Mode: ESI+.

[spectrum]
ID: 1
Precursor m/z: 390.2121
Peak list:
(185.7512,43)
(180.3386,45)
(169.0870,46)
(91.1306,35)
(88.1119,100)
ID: Ion formula probably C18H32NO8+. A better scan would help confirm this. The spectrum may be mixed. Elutes at 30 s. CE 30.

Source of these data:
Source: Caenorhabditis elegans
Instrument: Thermo Orbitrap ID-X Tribrid
Medium: NGM plates with OP50, 51 mM NaCl
Genotype: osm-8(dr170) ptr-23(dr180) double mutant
Material: whole worms (day 1 adults)
Method: positive mode lipidomics, C18
Time: day 1 adult
Sample: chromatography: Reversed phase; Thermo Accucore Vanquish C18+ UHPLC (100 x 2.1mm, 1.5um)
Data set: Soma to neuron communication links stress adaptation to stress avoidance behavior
